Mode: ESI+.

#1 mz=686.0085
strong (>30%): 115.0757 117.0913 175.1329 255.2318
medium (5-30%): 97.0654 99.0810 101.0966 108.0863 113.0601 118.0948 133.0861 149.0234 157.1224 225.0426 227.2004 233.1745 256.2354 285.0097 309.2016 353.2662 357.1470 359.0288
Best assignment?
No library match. No formula scored well. Low-mass fragments fit 117.0913 C6H13O2+, 115.0757 C6H11O2+, 113.0601 C6H9O2+, 101.0966 C6H13O+, 99.0810 C6H11O+, 97.0654 C6H9O+. Observed at 1842 s.

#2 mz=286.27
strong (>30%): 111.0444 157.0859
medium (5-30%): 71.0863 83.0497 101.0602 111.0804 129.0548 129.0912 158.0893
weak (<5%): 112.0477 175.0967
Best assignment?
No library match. No formula scored well. Low-mass fragments fit 83.0497 C5H7O+, 71.0863 C5H11+. Observed at 1842 s.

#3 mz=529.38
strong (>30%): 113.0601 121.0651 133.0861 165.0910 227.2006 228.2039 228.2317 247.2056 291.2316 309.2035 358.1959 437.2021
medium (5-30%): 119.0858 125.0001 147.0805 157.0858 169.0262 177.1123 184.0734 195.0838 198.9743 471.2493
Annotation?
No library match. No formula scored well. Low-mass fragments fit 121.0651 C8H9O+, 119.0858 C9H11+, 113.0601 C6H9O2+. Observed at 1843 s.

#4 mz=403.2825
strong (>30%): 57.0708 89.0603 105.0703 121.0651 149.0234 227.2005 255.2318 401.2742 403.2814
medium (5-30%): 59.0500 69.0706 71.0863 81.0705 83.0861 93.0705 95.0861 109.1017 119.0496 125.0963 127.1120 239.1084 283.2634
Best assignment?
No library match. No formula scored well. Low-mass fragments fit 127.1120 C8H15O+, 125.0963 C8H13O+, 121.0651 C8H9O+, 109.1017 C8H13+, 105.0703 C8H9+, 95.0861 C7H11+, 93.0705 C7H9+, 89.0603 C4H9O2+, 83.0861 C6H11+, 81.0705 C6H9+, 71.0863 C5H11+, 69.0706 C5H9+, 59.0500 C3H7O+. Possible markers: 89.0603 (polyethylene glycol unit). Observed at 1844 s.

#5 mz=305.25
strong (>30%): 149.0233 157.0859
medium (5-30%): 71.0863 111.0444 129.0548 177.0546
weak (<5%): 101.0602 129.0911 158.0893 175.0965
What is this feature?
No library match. No formula scored well. Low-mass fragments fit 71.0863 C5H11+. Observed at 1844 s.

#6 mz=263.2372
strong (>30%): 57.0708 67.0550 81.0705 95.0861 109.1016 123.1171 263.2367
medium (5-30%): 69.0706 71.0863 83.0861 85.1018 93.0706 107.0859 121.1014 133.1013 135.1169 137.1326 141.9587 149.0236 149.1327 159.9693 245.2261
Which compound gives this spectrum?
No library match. No formula scored well. Low-mass fragments fit 149.1327 C11H17+, 137.1326 C10H17+, 135.1169 C10H15+, 123.1171 C9H15+, 121.1014 C9H13+, 109.1016 C8H13+, 107.0859 C8H11+, 95.0861 C7H11+, 93.0706 C7H9+, 85.1018 C6H13+, 83.0861 C6H11+, 81.0705 C6H9+, 71.0863 C5H11+, 69.0706 C5H9+, 67.0550 C5H7+. Observed at 1844 s.

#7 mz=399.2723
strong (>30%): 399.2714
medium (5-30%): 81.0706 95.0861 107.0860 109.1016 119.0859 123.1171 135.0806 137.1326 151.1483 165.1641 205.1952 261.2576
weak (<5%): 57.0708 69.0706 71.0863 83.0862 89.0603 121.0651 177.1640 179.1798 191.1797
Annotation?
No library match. No formula scored well. Low-mass fragments fit 165.1641 C12H21+, 151.1483 C11H19+, 137.1326 C10H17+, 135.0806 C9H11O+, 123.1171 C9H15+, 121.0651 C8H9O+, 119.0859 C9H11+, 109.1016 C8H13+, 107.0860 C8H11+, 95.0861 C7H11+, 89.0603 C4H9O2+, 83.0862 C6H11+, 81.0706 C6H9+, 71.0863 C5H11+, 69.0706 C5H9+. Possible markers: 89.0603 (polyethylene glycol unit). Observed at 1845 s.

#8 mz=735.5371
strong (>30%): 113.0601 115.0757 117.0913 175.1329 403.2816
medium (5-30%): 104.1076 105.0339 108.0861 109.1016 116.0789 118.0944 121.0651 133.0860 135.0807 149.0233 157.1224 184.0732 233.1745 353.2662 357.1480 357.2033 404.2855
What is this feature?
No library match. No formula scored well. Low-mass fragments fit 135.0807 C9H11O+, 121.0651 C8H9O+, 117.0913 C6H13O2+, 115.0757 C6H11O2+, 113.0601 C6H9O2+, 109.1016 C8H13+, 104.1076 C5H14NO+. Observed at 1846 s.

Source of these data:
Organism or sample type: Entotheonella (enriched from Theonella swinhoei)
Instrument: Q Exactive
Data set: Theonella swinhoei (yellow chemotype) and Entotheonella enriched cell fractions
